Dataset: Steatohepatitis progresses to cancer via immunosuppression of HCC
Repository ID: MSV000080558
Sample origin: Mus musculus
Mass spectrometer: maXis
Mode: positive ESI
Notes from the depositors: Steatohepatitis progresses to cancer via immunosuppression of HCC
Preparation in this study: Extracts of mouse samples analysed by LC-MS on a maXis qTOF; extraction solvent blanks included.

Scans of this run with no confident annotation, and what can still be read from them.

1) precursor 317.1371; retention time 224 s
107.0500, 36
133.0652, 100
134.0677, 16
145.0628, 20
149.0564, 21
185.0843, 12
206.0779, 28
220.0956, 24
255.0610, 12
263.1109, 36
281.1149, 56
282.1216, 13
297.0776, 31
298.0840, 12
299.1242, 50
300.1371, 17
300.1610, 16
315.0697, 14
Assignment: C18H21O5+; most likely C18H20O5 as [M+H]+. No structure assigned.

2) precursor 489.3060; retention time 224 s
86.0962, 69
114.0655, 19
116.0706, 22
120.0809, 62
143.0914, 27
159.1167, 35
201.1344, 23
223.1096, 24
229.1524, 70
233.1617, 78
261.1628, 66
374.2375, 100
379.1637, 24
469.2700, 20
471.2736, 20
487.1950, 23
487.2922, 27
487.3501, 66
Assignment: Small ions: 159.1167 C12H15+, 143.0914 C5H11N4O+, 120.0809 C8H10N+, 116.0706 C5H10NO2+, 114.0655 C4H8N3O+, 86.0962 C5H12N+.

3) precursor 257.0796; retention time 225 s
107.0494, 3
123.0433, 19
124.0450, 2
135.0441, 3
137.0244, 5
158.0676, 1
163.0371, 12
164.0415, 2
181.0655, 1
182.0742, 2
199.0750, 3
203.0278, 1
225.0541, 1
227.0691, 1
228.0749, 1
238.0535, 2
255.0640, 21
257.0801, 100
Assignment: C15H13O4+; most likely C15H12O4 as [M+H]+. No structure assigned.

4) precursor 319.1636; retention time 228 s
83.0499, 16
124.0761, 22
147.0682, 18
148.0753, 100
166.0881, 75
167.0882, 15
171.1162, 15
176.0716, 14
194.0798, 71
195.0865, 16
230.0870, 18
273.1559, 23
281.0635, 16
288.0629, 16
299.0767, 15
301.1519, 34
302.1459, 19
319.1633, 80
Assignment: Ion formula probably C17H23N2O4+. A better scan would help confirm this.

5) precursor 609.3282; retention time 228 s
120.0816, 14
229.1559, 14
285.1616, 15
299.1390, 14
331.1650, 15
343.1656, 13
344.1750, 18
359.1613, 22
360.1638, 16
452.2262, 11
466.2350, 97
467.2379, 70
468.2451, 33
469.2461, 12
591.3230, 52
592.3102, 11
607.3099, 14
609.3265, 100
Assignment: C33H45N4O7+; most likely C33H44N4O7 as [M+H]+. No structure assigned. A better scan would help confirm this.
Peaks:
120.0816: C8H10N+
229.1559: C11H21N2O3+
285.1616: C22H21+
299.1390: C17H19N2O3+
331.1650: C18H23N2O4+
343.1656: C19H23N2O4+
344.1750: C22H22N3O+
360.1638: C14H24N4O7+•
452.2262: C21H32N4O7+•
467.2379: C26H33N3O5+•
468.2451: C26H34N3O5+
609.3265: precursor

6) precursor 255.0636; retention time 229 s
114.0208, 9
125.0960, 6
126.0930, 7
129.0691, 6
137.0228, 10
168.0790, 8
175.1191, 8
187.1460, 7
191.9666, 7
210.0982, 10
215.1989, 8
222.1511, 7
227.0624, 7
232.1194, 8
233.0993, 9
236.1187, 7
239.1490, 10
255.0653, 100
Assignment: Ion formula probably C15H11O4+. A better scan would help confirm this.

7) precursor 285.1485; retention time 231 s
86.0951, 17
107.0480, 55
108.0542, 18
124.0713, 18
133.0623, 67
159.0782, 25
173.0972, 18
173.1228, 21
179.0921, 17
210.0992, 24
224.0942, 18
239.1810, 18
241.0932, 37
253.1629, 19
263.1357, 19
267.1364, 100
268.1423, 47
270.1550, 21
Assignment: Losses from the precursor: H2O to 267.1364. Small ions: 86.0951 C5H12N+.

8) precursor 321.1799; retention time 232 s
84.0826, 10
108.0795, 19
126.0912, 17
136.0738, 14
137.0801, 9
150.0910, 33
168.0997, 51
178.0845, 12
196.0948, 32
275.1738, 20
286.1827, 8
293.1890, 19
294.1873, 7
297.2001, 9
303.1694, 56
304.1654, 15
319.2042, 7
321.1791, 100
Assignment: C17H25N2O4+; most likely C17H24N2O4 as [M+H]+. No structure assigned.

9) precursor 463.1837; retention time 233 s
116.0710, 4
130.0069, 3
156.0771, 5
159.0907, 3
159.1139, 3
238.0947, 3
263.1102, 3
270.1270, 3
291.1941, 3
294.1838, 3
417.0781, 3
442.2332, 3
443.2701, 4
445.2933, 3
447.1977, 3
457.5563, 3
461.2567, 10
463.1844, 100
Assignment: The ion is C24H28N2NaO6+. This ion alone may not settle the call.

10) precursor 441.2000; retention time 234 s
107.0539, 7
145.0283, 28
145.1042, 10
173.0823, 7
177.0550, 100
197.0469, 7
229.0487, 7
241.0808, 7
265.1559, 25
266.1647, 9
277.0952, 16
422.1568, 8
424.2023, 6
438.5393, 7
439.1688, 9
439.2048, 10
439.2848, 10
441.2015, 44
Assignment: [M+H]+ of C24H28N2O6; probably Diferuloyl putrescine, COc1cc(C=CC(=O)NCCCCNC(=O)C=Cc2ccc(O)c(OC)c2)ccc1O or a near isomer. Class: Cinnamic acids and derivatives.
Candidates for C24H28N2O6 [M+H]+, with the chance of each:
Diferuloyl putrescine, COc1cc(C=CC(=O)NCCCCNC(=O)C=Cc2ccc(O)c(OC)c2)ccc1O, p=0.43
COc1ccc(C=CC(=O)NCCCCNC(=O)C=Cc2ccc(OC)c(O)c2)cc1O, p=0.10
other, p=0.47
Peaks:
145.0283: C9H5O2+
177.0550: C10H9O3+
229.0487: C13H9O4+
241.0808: C10H13N2O5+
265.1559: C14H21N2O3+
277.0952: C17H13N2O2+
441.2015: precursor

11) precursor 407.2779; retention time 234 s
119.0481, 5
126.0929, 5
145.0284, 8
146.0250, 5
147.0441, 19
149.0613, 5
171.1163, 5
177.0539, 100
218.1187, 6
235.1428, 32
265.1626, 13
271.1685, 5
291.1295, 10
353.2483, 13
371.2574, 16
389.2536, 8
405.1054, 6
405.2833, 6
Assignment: C24H39O5+; most likely C24H38O5 as [M+H]+. No structure assigned.
Peaks:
119.0481: C8H7O+
145.0284: C9H5O2+
147.0441: C9H7O2+
171.1163: C13H15+
177.0539: C10H9O3+
353.2483: C24H33O2+
371.2574: C24H35O3+

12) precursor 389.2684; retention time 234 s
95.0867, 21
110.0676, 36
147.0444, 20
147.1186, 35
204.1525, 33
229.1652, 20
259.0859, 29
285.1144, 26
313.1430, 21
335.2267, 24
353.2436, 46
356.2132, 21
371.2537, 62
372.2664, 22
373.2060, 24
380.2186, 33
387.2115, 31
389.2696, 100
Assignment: Ion formula probably C24H37O4+. Some main peaks are unassigned, so the spectrum may be mixed.

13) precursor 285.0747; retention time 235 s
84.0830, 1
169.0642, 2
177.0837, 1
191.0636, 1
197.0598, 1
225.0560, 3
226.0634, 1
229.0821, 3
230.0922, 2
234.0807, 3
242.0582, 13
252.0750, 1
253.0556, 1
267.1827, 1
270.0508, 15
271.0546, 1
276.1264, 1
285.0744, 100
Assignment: C16H13O5+; most likely C16H12O5 as [M+H]+. No structure assigned.
Candidates, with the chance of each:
Glycitein, COc1cc2c(=O)c(-c3ccc(O)cc3)coc2cc1O as [M+H]+, p=0.07
2-(3-hydroxy-4-methoxyphenyl)chromenylium-5,7-diol, COc1ccc(-c2ccc3c(O)cc(O)cc3[o+]2)cc1O as [M]+, p=0.03
biochanin A, COc1ccc(-c2coc3cc(O)cc(O)c3c2=O)cc1 as [M+H]+, p=0.03
other, p=0.87
Peaks:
169.0642: C12H9O+
197.0598: C13H9O2+
242.0582: C14H10O4+•
270.0508: C15H10O5+•
285.0744: precursor

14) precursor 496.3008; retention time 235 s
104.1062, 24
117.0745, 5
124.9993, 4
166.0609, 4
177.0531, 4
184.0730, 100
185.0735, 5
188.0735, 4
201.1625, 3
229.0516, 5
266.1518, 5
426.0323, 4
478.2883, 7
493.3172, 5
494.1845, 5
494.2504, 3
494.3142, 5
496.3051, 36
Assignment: C23H47NO8P+; most likely C23H46NO8P as [M+H]+. No structure assigned. Class: Glycerophospholipids.
Peaks:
104.1062: C5H14NO+
177.0531: C10H9O3+
184.0730: C5H15NO4P+
496.3051: precursor

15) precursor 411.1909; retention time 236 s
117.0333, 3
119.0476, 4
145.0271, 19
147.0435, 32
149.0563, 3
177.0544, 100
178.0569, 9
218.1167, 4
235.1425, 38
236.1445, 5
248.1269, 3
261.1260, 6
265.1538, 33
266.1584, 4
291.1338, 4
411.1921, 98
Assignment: Likely COc1cc(C=CC(=O)NCCCCNC(=O)C=Cc2ccc(O)cc2)ccc1O (C23H26N2O5, [M+H]+). Class: Cinnamic acids and derivatives.
Candidates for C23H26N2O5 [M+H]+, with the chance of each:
COc1cc(C=CC(=O)NCCCCNC(=O)C=Cc2ccc(O)cc2)ccc1O, p=0.72
Coumaroyl feruloylputrescine, COc1cc(C=CC(=O)N(CCCCN)C(=O)C=Cc2ccc(O)cc2)ccc1O, p=0.04
other, p=0.24
Peaks:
145.0271: C9H5O2+
147.0435: C9H7O2+ coumaroyl acylium
177.0544: C10H9O3+ feruloyl acylium
235.1425: C13H19N2O2+ from *NCCCCNC(=O)C=Cc1ccc(O)cc1
261.1260: C19H17O+
265.1538: C14H21N2O3+
291.1338: C15H19N2O4+ from *C(=O)NCCCCNC(=O)C=Cc1ccc(O)c(OC)c1
411.1921: precursor

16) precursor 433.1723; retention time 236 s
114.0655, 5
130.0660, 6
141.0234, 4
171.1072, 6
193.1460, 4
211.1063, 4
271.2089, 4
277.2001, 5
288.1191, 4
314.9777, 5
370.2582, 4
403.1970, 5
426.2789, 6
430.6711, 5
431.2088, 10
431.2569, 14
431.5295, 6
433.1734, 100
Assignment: Ion formula probably C23H26N2NaO5+. This ion alone may not settle the call.

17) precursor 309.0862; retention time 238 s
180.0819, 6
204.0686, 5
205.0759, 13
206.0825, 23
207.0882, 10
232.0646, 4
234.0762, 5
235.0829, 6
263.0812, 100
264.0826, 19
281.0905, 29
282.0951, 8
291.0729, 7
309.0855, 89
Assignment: Likely Flazin, O=C(O)c1cc2c([nH]c3ccccc32)c(-c2ccc(CO)o2)n1 (C17H12N2O4, [M+H]+).
Candidates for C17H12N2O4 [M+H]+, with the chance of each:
Flazin, O=C(O)c1cc2c([nH]c3ccccc32)c(-c2ccc(CO)o2)n1, p=0.80
other, p=0.20
Peaks:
205.0759: C14H9N2+
206.0825: C14H10N2+•
263.0812: C16H11N2O2+
281.0905: C16H13N2O3+
309.0855: precursor

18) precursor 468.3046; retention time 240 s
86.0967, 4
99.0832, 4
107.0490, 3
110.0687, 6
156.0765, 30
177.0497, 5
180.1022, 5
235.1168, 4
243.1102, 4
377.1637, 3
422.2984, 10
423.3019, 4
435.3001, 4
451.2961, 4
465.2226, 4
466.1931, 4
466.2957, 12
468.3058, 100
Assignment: Ion formula probably C24H42N3O6+. A better scan would help confirm this.
Peaks:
86.0967: C5H12N+
107.0490: C7H7O+
156.0765: C6H10N3O2+
177.0497: C5H9N2O5+
180.1022: C10H14NO2+
235.1168: C10H19O6+
243.1102: C11H17NO5+•
422.2984: C23H40N3O4+
468.3058: precursor

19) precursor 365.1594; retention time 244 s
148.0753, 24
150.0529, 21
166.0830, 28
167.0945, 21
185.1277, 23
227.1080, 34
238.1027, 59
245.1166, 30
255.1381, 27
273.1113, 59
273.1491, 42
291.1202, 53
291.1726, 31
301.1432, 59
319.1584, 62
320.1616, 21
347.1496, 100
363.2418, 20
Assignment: C19H25O7+; most likely C19H24O7 as [M+H]+. No structure assigned.
Candidates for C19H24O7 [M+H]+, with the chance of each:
CC(C)c1oc(=O)cc2c1C(O)C1OC(=O)C3(C)C(O)C(O)CC2(C)C13, p=0.29
other, p=0.71
Peaks:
245.1166: C15H17O3+
255.1381: C17H19O2+
273.1113: C16H17O4+
273.1491: C17H21O3+
291.1202: C16H19O5+
301.1432: C18H21O4+
347.1496: C19H23O6+

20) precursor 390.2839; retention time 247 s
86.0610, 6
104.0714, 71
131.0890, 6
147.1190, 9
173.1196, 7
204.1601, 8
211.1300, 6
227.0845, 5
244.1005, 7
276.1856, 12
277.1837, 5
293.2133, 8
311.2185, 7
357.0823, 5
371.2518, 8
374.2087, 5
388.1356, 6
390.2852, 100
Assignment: Tentative formulas, best first: C20H40NO6+, score 0.19. Small ions: 104.0714 C4H10NO2+, 86.0610 C4H8NO+.

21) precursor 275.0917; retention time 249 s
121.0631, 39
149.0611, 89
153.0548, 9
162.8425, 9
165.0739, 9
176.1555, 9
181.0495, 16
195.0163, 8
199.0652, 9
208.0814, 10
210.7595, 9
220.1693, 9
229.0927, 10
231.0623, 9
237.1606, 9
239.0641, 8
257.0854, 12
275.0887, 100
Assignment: The ion is C15H15O5+. A better scan would help confirm this.

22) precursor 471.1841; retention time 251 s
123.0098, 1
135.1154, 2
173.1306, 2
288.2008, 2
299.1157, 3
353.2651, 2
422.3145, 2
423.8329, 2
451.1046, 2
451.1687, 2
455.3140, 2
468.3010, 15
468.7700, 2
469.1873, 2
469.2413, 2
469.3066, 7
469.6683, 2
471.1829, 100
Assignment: Ion formula probably C20H32NaO11+. This ion alone may not settle the call.

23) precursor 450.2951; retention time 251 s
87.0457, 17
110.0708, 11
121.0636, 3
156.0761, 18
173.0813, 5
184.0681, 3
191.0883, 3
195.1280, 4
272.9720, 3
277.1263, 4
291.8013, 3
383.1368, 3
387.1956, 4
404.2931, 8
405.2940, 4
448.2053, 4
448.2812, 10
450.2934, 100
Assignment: Ion formula probably C24H40N3O5+. A better scan would help confirm this.

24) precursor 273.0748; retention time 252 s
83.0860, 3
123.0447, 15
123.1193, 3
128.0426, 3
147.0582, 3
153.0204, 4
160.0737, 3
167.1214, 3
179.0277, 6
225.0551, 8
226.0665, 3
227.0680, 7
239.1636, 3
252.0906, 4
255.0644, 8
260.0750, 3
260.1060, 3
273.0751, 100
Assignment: C15H13O5+; most likely C15H12O5 as [M+H]+. No structure assigned.

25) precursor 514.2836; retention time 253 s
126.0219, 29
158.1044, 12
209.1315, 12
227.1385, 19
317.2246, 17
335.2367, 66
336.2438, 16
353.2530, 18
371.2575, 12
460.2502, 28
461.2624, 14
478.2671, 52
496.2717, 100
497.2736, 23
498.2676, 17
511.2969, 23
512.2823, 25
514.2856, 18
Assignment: C26H44NO7S+; most likely C26H43NO7S as [M+H]+. No structure assigned. Class: Steroids and steroid derivatives.
Candidates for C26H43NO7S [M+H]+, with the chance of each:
7-oxo-taurodeoxycholate, CC(CCC(=O)NCCS(=O)(=O)O)C1CCC2C3C(=O)CC4CC(O)CCC4(C)C3CC(O)C12C, p=0.38
other, p=0.62
Peaks:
126.0219: C2H8NO3S+
209.1315: C16H17+
317.2246: C24H29+
335.2367: C24H31O+
336.2438: C24H32O+•
353.2530: C17H37O7+
371.2575: C24H35O3+
460.2502: C26H38NO4S+
496.2717: C26H42NO6S+
514.2856: precursor
